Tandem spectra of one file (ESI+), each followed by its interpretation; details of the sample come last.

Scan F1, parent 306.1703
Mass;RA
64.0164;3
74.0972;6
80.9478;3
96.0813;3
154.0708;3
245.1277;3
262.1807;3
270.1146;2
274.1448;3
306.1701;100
Precursor loses CH4O to 274.1448, CO2 to 262.1807. Peaks explained: 96.0813 C6H10N+, 74.0972 C4H12N+. Ion C17H24NO4+, likely [M+H]+ of C17H23NO4; structure open. Estimated probability 0.71. Eluted at 1.1 min.

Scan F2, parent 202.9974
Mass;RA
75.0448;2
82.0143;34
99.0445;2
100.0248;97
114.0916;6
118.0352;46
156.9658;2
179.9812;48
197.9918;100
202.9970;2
Likely magnesium adduct ion: MgC4H7N2O4S+. Estimated probability 0.50. Eluted at 1.1 min.

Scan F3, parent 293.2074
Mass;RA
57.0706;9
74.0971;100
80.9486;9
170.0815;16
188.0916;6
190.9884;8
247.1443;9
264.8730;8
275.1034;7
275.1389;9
Best ion formula, uncertain: C13H29N2O5+. Another ion of the same compound would help confirm this. Estimated probability 0.77. Eluted at 1.2 min.

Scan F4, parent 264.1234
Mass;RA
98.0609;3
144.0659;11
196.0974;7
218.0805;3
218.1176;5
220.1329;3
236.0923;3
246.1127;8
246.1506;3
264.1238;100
Precursor loses H2O to 246.1127, C2H4 to 236.0923, CH2O2 to 218.1176. Fragment formulas: 246.1127 C14H16NO3+, 218.1176 C13H16NO2+, 196.0974 C10H14NO3+, 144.0659 C6H10NO3+. Ion C14H18NO4+, likely [M+H]+ of C14H17NO4; structure open. Estimated probability 0.73. Eluted at 1.2 min.

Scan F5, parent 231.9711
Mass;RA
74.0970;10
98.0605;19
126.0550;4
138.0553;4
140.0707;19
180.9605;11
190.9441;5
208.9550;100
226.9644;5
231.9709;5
Reads as inorganic or metal-containing ion. Estimated probability 0.80. Eluted at 1.2 min.

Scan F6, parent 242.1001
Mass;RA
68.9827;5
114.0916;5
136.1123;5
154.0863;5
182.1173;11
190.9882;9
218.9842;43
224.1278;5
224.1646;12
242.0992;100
Ion formula C9H17NNaO5+; adduct and structure open. Another ion of the same compound would help confirm this. Eluted at 1.2 min.

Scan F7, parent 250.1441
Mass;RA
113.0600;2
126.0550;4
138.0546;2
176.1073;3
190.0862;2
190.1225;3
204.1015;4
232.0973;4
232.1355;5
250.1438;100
Precursor loses C2H4O2 to 190.1225. Fragments: 190.1225 C12H16NO+, 126.0550 C6H8NO2+. Ion formula C14H20NO3+; adduct and structure open. Estimated probability 1.00. Eluted at 1.2 min.

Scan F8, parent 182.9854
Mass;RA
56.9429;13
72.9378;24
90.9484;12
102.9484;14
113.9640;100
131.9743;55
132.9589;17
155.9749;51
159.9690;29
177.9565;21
Reads as inorganic or metal-containing ion. Estimated probability 0.80. Eluted at 1.2 min.

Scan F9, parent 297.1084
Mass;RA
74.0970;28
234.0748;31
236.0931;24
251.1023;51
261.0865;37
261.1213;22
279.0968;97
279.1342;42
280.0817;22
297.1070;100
Precursor loses NH3 to 280.0817. Ion formula C13H17N2O6+; adduct and structure open. A better scan would help confirm this. Eluted at 1.2 min.

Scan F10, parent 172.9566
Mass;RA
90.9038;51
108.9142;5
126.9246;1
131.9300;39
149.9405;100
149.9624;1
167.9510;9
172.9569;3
Reads as inorganic or metal-containing ion. Estimated probability 0.80. Eluted at 1.2 min.

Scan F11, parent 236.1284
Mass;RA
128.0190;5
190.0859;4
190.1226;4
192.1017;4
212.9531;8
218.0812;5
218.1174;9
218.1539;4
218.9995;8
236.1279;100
Precursor loses H2O to 218.1174, CH2O2 to 190.1226, C2H6O to 190.0859. Fragment formulas: 218.1174 C13H16NO2+, 192.1017 C11H14NO2+, 190.0859 C11H12NO2+. Best ion formula, uncertain: C13H18NO3+. Eluted at 1.2 min.

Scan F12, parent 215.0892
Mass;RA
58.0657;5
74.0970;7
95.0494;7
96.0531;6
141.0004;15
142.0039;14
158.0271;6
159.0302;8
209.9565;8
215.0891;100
Fragments with one fitting formula: 58.0657 C3H8N+. Formula: undetermined. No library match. Eluted at 1.2 min.

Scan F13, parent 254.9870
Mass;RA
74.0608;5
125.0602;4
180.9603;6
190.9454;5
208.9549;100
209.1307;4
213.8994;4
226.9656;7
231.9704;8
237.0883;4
Reads as inorganic or metal-containing ion. Estimated probability 0.80. Eluted at 1.2 min.

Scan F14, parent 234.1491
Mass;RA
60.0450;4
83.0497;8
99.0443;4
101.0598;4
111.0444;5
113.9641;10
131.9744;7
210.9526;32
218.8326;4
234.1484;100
Best ion formula, uncertain: C14H20NO2+. A better scan would help confirm this. Eluted at 1.2 min.

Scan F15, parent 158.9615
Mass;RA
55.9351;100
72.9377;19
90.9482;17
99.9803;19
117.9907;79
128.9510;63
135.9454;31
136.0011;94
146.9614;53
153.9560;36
Reads as inorganic or metal-containing ion. Estimated probability 0.80. Eluted at 1.2 min.

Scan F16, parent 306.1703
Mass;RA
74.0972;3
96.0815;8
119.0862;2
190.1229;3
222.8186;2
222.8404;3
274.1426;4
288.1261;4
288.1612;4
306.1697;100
Precursor loses H2O to 288.1612. Best ion formula, uncertain: C17H24NO4+. Estimated probability 0.86. Eluted at 1.2 min.

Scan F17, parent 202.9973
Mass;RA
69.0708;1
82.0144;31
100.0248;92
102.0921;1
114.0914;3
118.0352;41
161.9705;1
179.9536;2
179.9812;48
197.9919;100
Likely magnesium adduct ion: MgC4H7N2O4S+. Estimated probability 0.50. Eluted at 1.2 min.

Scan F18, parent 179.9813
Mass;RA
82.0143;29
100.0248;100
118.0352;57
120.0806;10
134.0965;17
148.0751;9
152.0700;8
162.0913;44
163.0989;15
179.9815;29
Precursor loses SO3 to 100.0248. Formula: undetermined. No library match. Eluted at 1.3 min.

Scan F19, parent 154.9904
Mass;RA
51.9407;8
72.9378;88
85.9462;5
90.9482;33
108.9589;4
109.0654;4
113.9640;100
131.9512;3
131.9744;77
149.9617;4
Reads as inorganic or metal-containing ion. Estimated probability 0.80. Eluted at 1.3 min.

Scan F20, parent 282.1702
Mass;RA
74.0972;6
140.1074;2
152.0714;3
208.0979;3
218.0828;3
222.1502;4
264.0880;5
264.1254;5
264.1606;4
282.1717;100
Precursor loses H2O to 264.1606, C2H4O2 to 222.1502. Ion C15H24NO4+, likely [M+H]+ of C15H23NO4; structure open. Estimated probability 0.84. Eluted at 1.3 min.
Possible structures for C15H23NO4 [M+H]+ (probability): ethyl 4-[bis(2-hydroxypropyl)amino]benzoate, CCOC(=O)c1ccc(N(CC(C)O)CC(C)O)cc1 0.05; 11-azaartemisinin, CC1CCC2C(C)C(O)=NC3OC4(C)CCC1C32OO4 0.05; something else 0.90

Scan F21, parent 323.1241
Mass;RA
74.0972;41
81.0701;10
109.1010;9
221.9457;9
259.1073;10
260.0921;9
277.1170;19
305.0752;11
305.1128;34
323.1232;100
Best ion formula, uncertain: C15H19N2O6+. Eluted at 1.3 min.

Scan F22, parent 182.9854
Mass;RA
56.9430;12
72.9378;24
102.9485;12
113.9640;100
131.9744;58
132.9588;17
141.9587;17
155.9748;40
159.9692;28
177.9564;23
Reads as inorganic or metal-containing ion. Estimated probability 0.80. Eluted at 1.3 min.

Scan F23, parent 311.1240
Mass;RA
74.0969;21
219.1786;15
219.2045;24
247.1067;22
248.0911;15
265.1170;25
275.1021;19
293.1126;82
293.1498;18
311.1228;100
Fragments with one fitting formula: 74.0969 C4H12N+. Formula: undetermined. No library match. Eluted at 1.3 min.

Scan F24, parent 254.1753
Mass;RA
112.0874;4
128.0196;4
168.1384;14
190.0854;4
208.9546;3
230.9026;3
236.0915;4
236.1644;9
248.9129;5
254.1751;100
Precursor loses H2O to 236.1644. Best ion formula, uncertain: C14H24NO3+. A better scan would help confirm this. Eluted at 1.3 min.

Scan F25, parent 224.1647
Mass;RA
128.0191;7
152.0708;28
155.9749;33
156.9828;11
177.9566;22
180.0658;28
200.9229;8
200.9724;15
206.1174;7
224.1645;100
Best ion formula, uncertain: C13H22NO2+. Eluted at 1.3 min.

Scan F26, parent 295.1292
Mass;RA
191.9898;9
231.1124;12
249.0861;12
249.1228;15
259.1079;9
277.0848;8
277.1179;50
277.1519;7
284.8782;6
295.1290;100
Precursor loses 2 H2O to 259.1079. Ion C14H19N2O5+, likely [M+H]+ of C14H18N2O5; structure open. Eluted at 1.3 min.

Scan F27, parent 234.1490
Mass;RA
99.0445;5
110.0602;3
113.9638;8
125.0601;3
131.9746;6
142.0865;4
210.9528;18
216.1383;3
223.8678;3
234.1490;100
Precursor loses H2O to 216.1383. Ion formula C14H20NO2+; adduct and structure open. A better scan would help confirm this. Eluted at 1.3 min.

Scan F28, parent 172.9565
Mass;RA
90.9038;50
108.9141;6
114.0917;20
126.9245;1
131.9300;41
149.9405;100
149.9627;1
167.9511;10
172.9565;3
Likely iron adduct ion: FeC4H6N2Cl+. Estimated probability 0.80. Eluted at 1.3 min.

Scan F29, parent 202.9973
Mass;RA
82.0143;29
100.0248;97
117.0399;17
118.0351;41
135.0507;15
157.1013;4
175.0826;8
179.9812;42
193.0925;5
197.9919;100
Likely magnesium adduct ion: MgC4H7N2O4S+. Estimated probability 0.50. Eluted at 1.3 min.

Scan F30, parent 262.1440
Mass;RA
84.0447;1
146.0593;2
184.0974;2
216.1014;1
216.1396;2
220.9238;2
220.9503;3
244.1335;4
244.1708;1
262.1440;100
Precursor loses H2O to 244.1335, CH2O2 to 216.1396, C6H6 to 184.0974. Fragments: 244.1335 C15H18NO2+, 216.1396 C14H18NO+, 184.0974 C9H14NO3+, 84.0447 C4H6NO+. Ion C15H20NO3+, likely [M+H]+ of C15H19NO3; structure open. Estimated probability 0.72. Eluted at 1.3 min.

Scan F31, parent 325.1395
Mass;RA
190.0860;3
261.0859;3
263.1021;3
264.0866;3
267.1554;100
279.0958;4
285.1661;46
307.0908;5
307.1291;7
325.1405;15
Best ion formula, uncertain: C15H21N2O6+. A better scan would help confirm this. Some main peaks are unassigned, so the spectrum may be mixed. Eluted at 1.4 min.

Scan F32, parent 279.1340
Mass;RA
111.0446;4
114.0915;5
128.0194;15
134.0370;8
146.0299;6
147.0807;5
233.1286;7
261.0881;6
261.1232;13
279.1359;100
Precursor loses H2O to 261.1232, CH2O2 to 233.1286. Best ion formula, uncertain: C14H19N2O4+. A better scan would help confirm this. Eluted at 1.4 min.

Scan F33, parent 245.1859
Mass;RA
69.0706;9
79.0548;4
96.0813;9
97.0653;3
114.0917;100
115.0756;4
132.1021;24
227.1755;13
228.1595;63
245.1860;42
Precursor loses NH3 to 228.1595, H2O to 227.1755. [M+H]+ of C12H24N2O3; best candidate, uncertain: N-(6-aminohexanoyl)-6-aminohexanoic acid, NCCCCCC(=O)NCCCCCC(=O)O. Estimated probability 0.59. Eluted at 1.4 min.
Possible structures for C12H24N2O3 [M+H]+ (probability): N-(6-aminohexanoyl)-6-aminohexanoic acid, NCCCCCC(=O)NCCCCCC(=O)O 0.59; something else 0.41

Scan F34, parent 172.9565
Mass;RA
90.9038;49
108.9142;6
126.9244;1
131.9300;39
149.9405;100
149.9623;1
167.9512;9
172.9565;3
Reads as inorganic or metal-containing ion. Estimated probability 0.80. Eluted at 1.4 min.

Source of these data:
Source given for the study: environmental samples
MS platform: Q Exactive
Setting: shipboard incubation experiment
Material: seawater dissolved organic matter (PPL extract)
Method: LC-MS/MS positive mode, Q Exactive
Dataset: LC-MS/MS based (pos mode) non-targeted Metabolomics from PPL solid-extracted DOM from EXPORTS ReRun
